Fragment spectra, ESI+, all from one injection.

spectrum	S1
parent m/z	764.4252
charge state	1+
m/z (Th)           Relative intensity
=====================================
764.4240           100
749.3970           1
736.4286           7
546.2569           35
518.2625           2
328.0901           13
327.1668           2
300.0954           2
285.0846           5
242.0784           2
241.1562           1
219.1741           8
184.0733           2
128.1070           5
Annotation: Ion formula probably C44H59N3NaO7+. Confidence 0.50. Retention time: 25.6 min.
Peak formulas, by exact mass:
128.1070 = C7H14NO+
184.0733 = C10H11NNaO+
219.1741 = C15H23O+
285.0846 = C13H14N2NaO4+
300.0954 = C13H15N3NaO4+
327.1668 = C17H24N2NaO3+
328.0901 = C14H15N3NaO5+
518.2625 = C28H37N3NaO5+
546.2569 = C29H37N3NaO6+
736.4286 = C43H59N3NaO6+ (loss of CO)
764.4240 = precursor

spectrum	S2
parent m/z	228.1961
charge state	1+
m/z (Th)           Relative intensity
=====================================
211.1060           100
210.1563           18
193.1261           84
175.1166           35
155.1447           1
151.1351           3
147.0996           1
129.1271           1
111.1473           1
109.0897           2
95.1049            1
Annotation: Ion formula probably C13H26NO2+. This scan alone may not settle the call. Much of the strong signal is not assigned to this ion. Retention time: 25.6 min.

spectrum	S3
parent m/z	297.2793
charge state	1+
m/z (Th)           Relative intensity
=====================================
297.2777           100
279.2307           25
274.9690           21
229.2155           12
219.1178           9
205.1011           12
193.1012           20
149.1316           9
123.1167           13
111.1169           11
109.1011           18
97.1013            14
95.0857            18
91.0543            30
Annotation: Likely formula C19H36O2 ([M+H]+, ion C19H37O2+). Confidence 0.88. Retention time: 25.7 min.
Peak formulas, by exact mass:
91.0543 = C7H7+
95.0857 = C7H11+
97.1013 = C7H13+
109.1011 = C8H13+
111.1169 = C8H15+
123.1167 = C9H15+
229.2155 = C14H29O2+ (loss of C5H8)
297.2777 = precursor

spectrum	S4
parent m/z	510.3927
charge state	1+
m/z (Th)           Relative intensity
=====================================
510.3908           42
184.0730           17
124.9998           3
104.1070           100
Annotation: Probably LPC O-18:0, C26H56NO6P, as [M+H]+. Confidence 0.75. Retention time: 25.7 min.
Peak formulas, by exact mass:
104.1070 = C5H14NO+
184.0730 = C5H15NO4P+
510.3908 = precursor

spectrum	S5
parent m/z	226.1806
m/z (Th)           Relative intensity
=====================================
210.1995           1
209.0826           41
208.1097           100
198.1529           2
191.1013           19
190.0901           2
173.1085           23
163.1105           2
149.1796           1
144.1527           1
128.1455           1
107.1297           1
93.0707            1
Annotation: Ion formula probably C13H24NO2+. This scan alone may not settle the call. Much of the strong signal is not assigned to this ion. Retention time: 25.8 min.

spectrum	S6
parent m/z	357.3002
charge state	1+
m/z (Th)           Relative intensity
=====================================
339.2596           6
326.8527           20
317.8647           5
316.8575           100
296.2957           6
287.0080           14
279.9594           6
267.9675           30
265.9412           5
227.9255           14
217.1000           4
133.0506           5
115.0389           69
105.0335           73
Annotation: Ion formula probably C21H41O4+. Retention time: 25.9 min.

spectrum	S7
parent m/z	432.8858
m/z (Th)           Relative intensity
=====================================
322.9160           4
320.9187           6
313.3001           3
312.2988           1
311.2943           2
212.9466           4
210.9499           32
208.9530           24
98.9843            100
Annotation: Reads as inorganic or metal-containing ion. Confidence 0.80. Retention time: 26.0 min.

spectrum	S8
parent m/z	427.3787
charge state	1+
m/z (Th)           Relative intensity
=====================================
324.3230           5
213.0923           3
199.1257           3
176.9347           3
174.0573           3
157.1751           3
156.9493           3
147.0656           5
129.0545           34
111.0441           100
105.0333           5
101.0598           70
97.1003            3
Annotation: Likely formula C26H50O4 ([M+H]+, ion C26H51O4+). Likely class: Fatty Acyls. Confidence 0.98. Retention time: 26.0 min.
Ranked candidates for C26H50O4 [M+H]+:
bis(8-methylnonyl) hexanedioate, CC(C)CCCCCCCOC(=O)CCCCC(=O)OCCCCCCCC(C)C, p=21%
didecyl hexanedioate, CCCCCCCCCCOC(=O)CCCCC(=O)OCCCCCCCCCC, p=8%
bis(5-methyl-2-propan-2-ylhexyl) hexanedioate, CC(C)CCC(COC(=O)CCCCC(=O)OCC(CCC(C)C)C(C)C)C(C)C, p=3%
other, p=68%
Peak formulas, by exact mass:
101.0598 = C5H9O2+
105.0333 = C7H5O+
111.0441 = C6H7O2+
129.0545 = C6H9O3+
147.0656 = C6H11O4+

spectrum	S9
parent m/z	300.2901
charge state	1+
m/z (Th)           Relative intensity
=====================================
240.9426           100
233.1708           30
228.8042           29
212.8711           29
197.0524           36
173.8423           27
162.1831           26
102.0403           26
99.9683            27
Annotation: Composition C18H38NO2+; not identified further. Retention time: 26.1 min.

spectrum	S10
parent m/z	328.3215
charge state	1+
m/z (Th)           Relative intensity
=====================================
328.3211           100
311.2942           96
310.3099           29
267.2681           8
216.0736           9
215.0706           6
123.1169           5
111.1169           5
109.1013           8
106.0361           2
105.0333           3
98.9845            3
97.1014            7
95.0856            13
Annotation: [M+H]+ of C20H41NO2; a weak lead is NAE 18:0, CCCCCCCCCCCCCCCCCC(=O)NCCO or something close to it. Confidence 0.70. Retention time: 26.1 min.
Ranked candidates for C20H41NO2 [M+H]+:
NAE 18:0, CCCCCCCCCCCCCCCCCC(=O)NCCO, p=70%
other, p=30%
Peak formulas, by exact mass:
95.0856 = C7H11+
97.1014 = C7H13+
109.1013 = C8H13+
111.1169 = C8H15+
123.1169 = C9H15+
267.2681 = C18H35O+ (loss of C2H7NO)
310.3099 = C20H40NO+ (loss of H2O)
311.2942 = C20H39O2+ (loss of NH3)
328.3211 = precursor

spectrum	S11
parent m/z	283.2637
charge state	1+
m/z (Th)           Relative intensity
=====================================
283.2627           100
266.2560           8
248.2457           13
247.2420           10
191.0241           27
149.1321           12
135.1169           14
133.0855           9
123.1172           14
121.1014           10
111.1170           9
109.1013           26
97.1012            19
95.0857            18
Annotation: Composition C18H35O2+; not identified further. Confidence 0.99. Retention time: 26.2 min.
Peak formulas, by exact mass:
95.0857 = C7H11+
97.1012 = C7H13+
109.1013 = C8H13+
111.1170 = C8H15+
121.1014 = C9H13+
123.1172 = C9H15+
135.1169 = C10H15+
149.1321 = C11H17+
247.2420 = C18H31+ (loss of 2 H2O)
283.2627 = precursor

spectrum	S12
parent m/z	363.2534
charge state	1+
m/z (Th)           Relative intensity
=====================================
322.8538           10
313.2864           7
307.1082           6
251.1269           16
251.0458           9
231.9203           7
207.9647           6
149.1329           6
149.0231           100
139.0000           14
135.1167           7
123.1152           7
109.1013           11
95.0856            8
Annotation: [M+H]+ of C22H34O4; a weak lead is Diheptyl phthalate, CCCCCCCOC(=O)c1ccccc1C(=O)OCCCCCCC or something close to it. Confidence 0.51. Retention time: 26.3 min.
Peak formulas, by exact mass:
95.0856 = C7H11+
109.1013 = C8H13+
135.1167 = C10H15+
149.0231 = C8H5O3+
149.1329 = C11H17+
251.1269 = C14H19O4+

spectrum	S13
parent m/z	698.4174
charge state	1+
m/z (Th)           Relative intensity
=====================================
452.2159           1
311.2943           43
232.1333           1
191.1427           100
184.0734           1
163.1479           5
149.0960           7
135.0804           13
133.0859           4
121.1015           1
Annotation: Candidate ion formulas, none certain: C42H56N3O6+, score 0.09. Small ions: 135.0804 C9H11O+. Retention time: 26.4 min.

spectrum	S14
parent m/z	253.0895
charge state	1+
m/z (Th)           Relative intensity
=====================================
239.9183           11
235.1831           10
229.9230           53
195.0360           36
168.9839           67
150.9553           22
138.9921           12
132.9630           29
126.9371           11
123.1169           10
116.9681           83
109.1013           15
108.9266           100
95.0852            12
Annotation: Small ions: 123.1169 C9H15+, 109.1013 C8H13+, 95.0852 C7H11+. Retention time: 26.5 min.

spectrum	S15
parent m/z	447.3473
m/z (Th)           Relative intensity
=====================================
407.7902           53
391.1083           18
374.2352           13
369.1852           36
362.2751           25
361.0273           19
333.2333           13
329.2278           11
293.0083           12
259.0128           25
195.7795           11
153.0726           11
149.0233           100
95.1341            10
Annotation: [M+H]+ of C28H46O4; a weak lead is Didecyl phthalate, CCCCCCCCCCOC(=O)c1ccccc1C(=O)OCCCCCCCCCC or something close to it. Retention time: 26.5 min.

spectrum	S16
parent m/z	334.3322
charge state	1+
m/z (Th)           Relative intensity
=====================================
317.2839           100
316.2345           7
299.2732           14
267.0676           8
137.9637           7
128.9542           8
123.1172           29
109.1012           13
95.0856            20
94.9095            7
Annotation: Ion formula probably C19H44NO3+. This scan alone may not settle the call. Retention time: 26.5 min.

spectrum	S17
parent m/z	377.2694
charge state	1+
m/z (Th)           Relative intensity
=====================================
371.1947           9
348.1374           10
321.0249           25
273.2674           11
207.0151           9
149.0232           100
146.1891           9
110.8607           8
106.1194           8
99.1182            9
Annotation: Ion formula probably C23H37O4+. Confidence 0.74. Retention time: 26.6 min.
Ranked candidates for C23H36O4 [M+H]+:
2-(3,12-dimethyltridecan-4-yloxycarbonyl)benzoic acid, CCC(C)C(CCCCCCCC(C)C)OC(=O)c1ccccc1C(=O)O, p=12%
2-O-decyl 1-O-pentyl benzene-1,2-dicarboxylate, CCCCCCCCCCOC(=O)c1ccccc1C(=O)OCCCCC, p=4%
2-(2-methyltetradecan-5-yloxycarbonyl)benzoic acid, CCCCCCCCCC(CCC(C)C)OC(=O)c1ccccc1C(=O)O, p=4%
2-(13-methyltetradecan-7-yloxycarbonyl)benzoic acid, CCCCCCC(CCCCCC(C)C)OC(=O)c1ccccc1C(=O)O, p=3%
other, p=77%
Peak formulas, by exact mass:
149.0232 = C8H5O3+

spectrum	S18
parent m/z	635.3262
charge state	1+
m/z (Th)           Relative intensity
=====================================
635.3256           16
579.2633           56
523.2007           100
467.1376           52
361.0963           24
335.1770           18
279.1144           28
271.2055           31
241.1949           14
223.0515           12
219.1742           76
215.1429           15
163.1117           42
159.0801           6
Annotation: Candidate ion formulas, none certain: C28H52NaO14+, score 0.09. Mass differences fit C4H8 to 579.2633. Small ions: 163.1117 C11H15O+. Retention time: 26.7 min.

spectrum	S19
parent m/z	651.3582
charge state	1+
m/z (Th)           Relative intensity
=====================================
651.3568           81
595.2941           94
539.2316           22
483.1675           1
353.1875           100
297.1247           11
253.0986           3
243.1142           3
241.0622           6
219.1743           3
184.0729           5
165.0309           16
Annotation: Candidate ion formulas, none certain: C35H57O7P2+, score 0.48. Mass differences fit C4H8 to 595.2941. Retention time: 26.8 min.

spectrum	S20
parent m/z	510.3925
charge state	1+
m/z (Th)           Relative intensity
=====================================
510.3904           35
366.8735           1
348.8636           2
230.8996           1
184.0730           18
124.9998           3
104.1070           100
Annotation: Probably LPC O-18:0, C26H56NO6P, as [M+H]+. Confidence 0.75. Retention time: 26.8 min.
Peak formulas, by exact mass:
104.1070 = C5H14NO+
184.0730 = C5H15NO4P+
510.3904 = precursor

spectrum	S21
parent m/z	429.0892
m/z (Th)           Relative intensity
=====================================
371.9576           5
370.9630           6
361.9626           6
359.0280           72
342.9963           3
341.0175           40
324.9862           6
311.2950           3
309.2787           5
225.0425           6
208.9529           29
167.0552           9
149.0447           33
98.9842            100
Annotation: Reads as siloxane background ion. Confidence 0.95. Retention time: 26.9 min.

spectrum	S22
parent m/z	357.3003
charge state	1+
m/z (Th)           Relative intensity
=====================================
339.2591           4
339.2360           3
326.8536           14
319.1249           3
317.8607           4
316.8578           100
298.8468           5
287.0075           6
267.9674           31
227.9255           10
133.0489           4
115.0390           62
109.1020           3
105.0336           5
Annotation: Ion formula probably C21H41O4+. Much of the strong signal is not assigned to this ion. Retention time: 27.0 min.

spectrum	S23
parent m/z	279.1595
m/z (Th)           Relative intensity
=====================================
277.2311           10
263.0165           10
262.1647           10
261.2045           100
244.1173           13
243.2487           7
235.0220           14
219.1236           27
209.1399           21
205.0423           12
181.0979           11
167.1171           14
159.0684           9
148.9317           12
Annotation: Composition C16H23O4+; not identified further. This scan alone may not settle the call. Retention time: 27.1 min.

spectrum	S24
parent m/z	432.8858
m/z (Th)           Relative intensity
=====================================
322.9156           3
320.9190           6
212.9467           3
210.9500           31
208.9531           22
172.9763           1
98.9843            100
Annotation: Reads as inorganic or metal-containing ion. Confidence 0.80. Retention time: 27.2 min.

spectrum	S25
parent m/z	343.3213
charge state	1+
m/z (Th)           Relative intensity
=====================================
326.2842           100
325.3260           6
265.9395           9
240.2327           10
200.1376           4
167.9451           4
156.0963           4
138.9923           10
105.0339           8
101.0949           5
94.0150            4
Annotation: Ion formula probably C21H43O3+. Retention time: 27.2 min.

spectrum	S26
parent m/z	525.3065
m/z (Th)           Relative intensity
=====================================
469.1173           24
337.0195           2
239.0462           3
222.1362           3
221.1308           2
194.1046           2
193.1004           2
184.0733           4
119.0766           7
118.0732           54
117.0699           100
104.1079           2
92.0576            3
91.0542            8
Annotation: Small ions: 117.0699 C9H9+, 91.0542 C7H7+. Retention time: 27.3 min.

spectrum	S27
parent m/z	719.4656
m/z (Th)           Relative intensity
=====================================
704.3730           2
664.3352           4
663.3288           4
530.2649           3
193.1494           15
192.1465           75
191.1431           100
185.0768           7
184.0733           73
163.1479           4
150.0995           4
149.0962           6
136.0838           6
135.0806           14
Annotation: Small ions: 149.0962 C10H13O+, 135.0806 C9H11O+. Retention time: 27.3 min.

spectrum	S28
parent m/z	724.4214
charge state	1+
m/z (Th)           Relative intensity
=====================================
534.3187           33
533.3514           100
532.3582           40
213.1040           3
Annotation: Ion formula probably C42H57N3NaO6+. What was isolated is the M+2 isotope of that ion. Confidence 0.72. Retention time: 27.5 min.

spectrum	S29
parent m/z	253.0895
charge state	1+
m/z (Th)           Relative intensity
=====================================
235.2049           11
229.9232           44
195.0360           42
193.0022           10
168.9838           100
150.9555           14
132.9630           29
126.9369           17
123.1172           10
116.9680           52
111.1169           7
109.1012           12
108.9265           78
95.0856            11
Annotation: Small ions: 123.1172 C9H15+, 111.1169 C8H15+, 109.1012 C8H13+, 95.0856 C7H11+. Retention time: 27.5 min.

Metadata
Sample origin: Homo sapiens
MS platform: LTQ Orbitrap Velos
Study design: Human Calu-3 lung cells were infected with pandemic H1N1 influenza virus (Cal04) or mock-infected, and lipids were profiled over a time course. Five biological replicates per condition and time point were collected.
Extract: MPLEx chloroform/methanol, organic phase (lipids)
Strain: Calu-3
Method: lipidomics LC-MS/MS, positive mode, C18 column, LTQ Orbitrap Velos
Time: 0 h
Material: cultured lung cells, lipid extract
Treatment: mock infection
Project: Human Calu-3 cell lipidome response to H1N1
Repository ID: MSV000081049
